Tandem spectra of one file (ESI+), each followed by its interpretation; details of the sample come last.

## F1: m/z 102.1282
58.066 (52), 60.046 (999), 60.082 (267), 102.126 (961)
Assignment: Losses from the precursor: C3H6 to 60.082. Ion formula probably C6H16N+. It comes off at 0.1 min.

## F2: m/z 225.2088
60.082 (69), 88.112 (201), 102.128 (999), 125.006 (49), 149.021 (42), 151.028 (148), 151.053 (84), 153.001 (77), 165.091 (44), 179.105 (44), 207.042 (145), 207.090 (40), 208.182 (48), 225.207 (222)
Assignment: Ion formula probably C12H25N4+. This spectrum alone may not be enough to confirm it. Estimated probability 0.63. It comes off at 0.3 min.
Possible structures for C12H24N4 [M+H]+ (probability): CC1CC2NC(C)NC3NC(C)CC(N1)C23 0.08; 5,12-dimethyl-1,4,8,11-tetrazacyclotetradeca-4,11-diene, CC1=NCCNCCC(C)=NCCNCC1 0.06; none of these 0.86

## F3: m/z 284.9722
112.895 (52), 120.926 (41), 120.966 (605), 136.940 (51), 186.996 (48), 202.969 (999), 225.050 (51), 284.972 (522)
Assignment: Likely inorganic or metal-containing ion. Estimated probability 0.80. It comes off at 0.5 min.

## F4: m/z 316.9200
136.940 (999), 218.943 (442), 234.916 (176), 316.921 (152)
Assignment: Probably not a sample metabolite as such: salt cluster ion, C4H9O8PNaK2+. Estimated probability 0.97. It comes off at 0.5 min.

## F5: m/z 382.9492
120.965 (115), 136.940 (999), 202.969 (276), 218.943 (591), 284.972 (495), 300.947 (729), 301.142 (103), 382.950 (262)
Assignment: Likely inorganic or metal-containing ion. Estimated probability 0.80. It comes off at 0.5 min.

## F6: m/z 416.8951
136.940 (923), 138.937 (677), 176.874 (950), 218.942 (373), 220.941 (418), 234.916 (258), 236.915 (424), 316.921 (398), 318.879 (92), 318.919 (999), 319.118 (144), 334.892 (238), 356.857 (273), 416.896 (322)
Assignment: Likely inorganic or metal-containing ion. Estimated probability 0.80. It comes off at 0.5 min.

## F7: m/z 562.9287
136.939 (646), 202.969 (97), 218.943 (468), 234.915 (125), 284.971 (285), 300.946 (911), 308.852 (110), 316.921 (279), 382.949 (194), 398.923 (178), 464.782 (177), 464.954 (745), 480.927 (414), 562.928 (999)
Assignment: Likely inorganic or metal-containing ion. Estimated probability 0.80. It comes off at 0.5 min.

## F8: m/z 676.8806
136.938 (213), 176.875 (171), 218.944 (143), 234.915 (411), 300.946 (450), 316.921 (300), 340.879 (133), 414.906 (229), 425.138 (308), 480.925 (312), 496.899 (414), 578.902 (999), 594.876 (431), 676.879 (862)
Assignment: Likely inorganic or metal-containing ion. Estimated probability 0.80. It comes off at 0.5 min.

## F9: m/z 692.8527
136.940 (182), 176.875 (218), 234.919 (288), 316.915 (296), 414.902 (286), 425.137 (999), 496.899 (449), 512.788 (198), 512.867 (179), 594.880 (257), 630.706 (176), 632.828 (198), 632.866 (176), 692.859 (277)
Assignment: Likely inorganic or metal-containing ion. A better scan would help confirm this. Estimated probability 0.62. It comes off at 0.5 min.

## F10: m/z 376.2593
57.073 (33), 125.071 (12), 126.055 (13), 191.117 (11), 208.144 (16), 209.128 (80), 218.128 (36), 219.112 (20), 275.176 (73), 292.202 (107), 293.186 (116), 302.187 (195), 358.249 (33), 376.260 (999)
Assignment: Tentatively CC(C)(C)C(=O)Nc1cc(NC(=O)C(C)(C)C)cc(NC(=O)C(C)(C)C)c1 (C21H33N3O3, [M+H]+). Estimated probability 0.69. It comes off at 0.5 min.
Possible structures for C21H33N3O3 [M+H]+ (probability): CC(C)(C)C(=O)Nc1cc(NC(=O)C(C)(C)C)cc(NC(=O)C(C)(C)C)c1 0.69; none of these 0.31

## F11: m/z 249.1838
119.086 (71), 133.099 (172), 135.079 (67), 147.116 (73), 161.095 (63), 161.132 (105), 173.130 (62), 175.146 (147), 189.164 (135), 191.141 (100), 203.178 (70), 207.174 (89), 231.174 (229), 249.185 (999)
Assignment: Losses from the precursor: CH2O2 to 203.178. Ion formula probably C16H25O2+. A better scan would help confirm this. Estimated probability 0.80. It comes off at 0.7 min.

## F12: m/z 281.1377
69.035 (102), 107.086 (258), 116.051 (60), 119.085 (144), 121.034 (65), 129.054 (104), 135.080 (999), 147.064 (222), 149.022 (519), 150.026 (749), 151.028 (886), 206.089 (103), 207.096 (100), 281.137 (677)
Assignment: Losses from the precursor: C6H10O4 to 135.080, C6H10O5 to 119.085. Likely formula C15H20O5 ([M+H]+, ion C15H21O5+). Estimated probability 0.72. It comes off at 0.7 min.

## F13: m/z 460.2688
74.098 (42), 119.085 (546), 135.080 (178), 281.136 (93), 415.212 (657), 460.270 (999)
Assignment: Ion formula probably C26H38NO6+. Estimated probability 0.59. It comes off at 0.7 min.

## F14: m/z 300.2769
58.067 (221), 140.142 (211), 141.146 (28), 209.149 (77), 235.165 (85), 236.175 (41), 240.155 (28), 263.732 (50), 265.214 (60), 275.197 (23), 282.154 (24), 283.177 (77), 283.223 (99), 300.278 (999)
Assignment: Unassigned. It comes off at 0.8 min.

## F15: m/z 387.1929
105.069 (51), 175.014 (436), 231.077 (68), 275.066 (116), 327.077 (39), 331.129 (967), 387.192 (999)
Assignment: Losses from the precursor: C4H8 to 331.129. Ion formula probably C21H27N2O5+. A better scan would help confirm this. Estimated probability 0.68. It comes off at 0.8 min.

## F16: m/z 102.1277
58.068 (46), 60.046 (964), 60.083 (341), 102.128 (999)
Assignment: Ion formula probably C6H16N+. It comes off at 0.9 min.

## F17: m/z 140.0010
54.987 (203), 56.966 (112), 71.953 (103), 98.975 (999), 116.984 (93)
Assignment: Likely inorganic or metal-containing ion. Estimated probability 0.80. It comes off at 0.9 min.

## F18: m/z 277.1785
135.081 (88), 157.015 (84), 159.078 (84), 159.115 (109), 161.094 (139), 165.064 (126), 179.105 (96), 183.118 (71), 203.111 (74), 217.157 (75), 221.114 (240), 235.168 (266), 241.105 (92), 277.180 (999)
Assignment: Losses from the precursor: C2H2O to 235.168, C4H8 to 221.114, C2H4O2 to 217.157. Ion formula probably C17H25O3+. A better scan would help confirm this. It comes off at 0.9 min.

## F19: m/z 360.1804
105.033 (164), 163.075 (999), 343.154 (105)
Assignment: Losses from the precursor: NH3 to 343.154. [M+NH4]+ of C20H22O5; a weak lead is Di(propylene glycol) dibenzoate, CC(COCC(C)OC(=O)c1ccccc1)OC(=O)c1ccccc1 or something close to it. Estimated probability 0.64. It comes off at 0.9 min.
Possible structures for C20H22O5 [M+NH4]+ (probability): Di(propylene glycol) dibenzoate, CC(COCC(C)OC(=O)c1ccccc1)OC(=O)c1ccccc1 0.29; 2-(2-benzoyloxypropoxy)propyl benzoate, CC(COC(=O)c1ccccc1)OCC(C)OC(=O)c1ccccc1 0.10; 2-(1-benzoyloxypropan-2-yloxy)propyl benzoate, CC(COC(=O)c1ccccc1)OC(C)COC(=O)c1ccccc1 0.08; 3-(3-benzoyloxypropoxy)propyl benzoate, O=C(OCCCOCCCOC(=O)c1ccccc1)c1ccccc1 0.07; none of these 0.46

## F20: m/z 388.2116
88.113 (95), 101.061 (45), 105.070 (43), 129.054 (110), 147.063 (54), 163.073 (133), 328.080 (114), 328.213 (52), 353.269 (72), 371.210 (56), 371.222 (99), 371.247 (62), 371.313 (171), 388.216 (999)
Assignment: Low-mass fragments fit 105.070 C8H9+. It comes off at 0.9 min.

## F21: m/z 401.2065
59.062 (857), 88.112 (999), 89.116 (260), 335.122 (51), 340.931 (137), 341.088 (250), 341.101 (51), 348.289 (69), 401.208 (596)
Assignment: Ion formula C22H29N2O5+; adduct and structure open. Another ion of the same compound would help confirm this. It comes off at 0.9 min.

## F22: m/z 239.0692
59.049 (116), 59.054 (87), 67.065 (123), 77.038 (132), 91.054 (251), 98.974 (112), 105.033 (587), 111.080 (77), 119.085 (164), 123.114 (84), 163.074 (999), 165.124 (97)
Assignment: Ion formula C15H11O3+; adduct and structure open. A better scan would help confirm this. It comes off at 1.0 min.

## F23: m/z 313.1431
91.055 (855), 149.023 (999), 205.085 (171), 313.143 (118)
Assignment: Likely Benzyl butyl phthalate, CCCCOC(=O)c1ccccc1C(=O)OCc1ccccc1 or a close isomer (C19H20O4, [M+H]+). Estimated probability 0.81. It comes off at 1.0 min.
Possible structures for C19H20O4 [M+H]+ (probability): Benzyl butyl phthalate, CCCCOC(=O)c1ccccc1C(=O)OCc1ccccc1 0.45; none of these 0.55

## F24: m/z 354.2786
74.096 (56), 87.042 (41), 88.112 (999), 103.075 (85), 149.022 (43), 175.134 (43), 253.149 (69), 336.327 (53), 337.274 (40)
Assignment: Low-mass fragments fit 88.112 C5H14N+, 74.096 C4H12N+. Ranked ion formulas (unconfirmed): C24H36NO+ (score 0.74, explains 50%). If right, neutral C24H35NO, [M+H]+. It comes off at 1.1 min.

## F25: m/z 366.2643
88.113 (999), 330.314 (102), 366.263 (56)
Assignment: Ion formula probably C21H36NO4+. Estimated probability 0.63. It comes off at 1.1 min.

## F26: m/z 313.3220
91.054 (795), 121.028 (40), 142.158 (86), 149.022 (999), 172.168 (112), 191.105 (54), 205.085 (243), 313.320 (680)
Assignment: Likely formula C19H40N2O ([M+H]+, ion C19H41N2O+). It comes off at 1.2 min.

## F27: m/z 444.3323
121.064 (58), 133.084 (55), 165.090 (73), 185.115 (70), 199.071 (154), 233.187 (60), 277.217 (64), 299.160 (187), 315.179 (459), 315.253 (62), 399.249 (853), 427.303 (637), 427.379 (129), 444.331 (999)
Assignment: Losses from the precursor: NH3 to 427.303. Ion formula probably C24H46NO6+. This spectrum alone may not be enough to confirm it. It comes off at 1.2 min.

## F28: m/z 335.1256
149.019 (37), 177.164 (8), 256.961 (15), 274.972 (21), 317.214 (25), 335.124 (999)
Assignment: Ion formula C19H20NaO4+; adduct and structure open. Another ion of the same compound would help confirm this. It comes off at 1.4 min.

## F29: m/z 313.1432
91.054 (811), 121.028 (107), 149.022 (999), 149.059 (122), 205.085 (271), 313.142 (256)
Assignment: Likely Benzyl butyl phthalate, CCCCOC(=O)c1ccccc1C(=O)OCc1ccccc1 or a close isomer (C19H20O4, [M+H]+). Likely class: Benzene and substituted derivatives. Estimated probability 0.81. It comes off at 1.4 min.
Possible structures for C19H20O4 [M+H]+ (probability): Benzyl butyl phthalate, CCCCOC(=O)c1ccccc1C(=O)OCc1ccccc1 0.45; none of these 0.55

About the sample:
Organism or sample type: Homo sapiens
Sample metadata: dose: 200 uM; genotype: non-target control; medium: delipidated serum DMEM; treatment: oleic acid; strain: Huh7 Lok cell line; method: QTOF positive mode; material: cells; time: 24 h
Project: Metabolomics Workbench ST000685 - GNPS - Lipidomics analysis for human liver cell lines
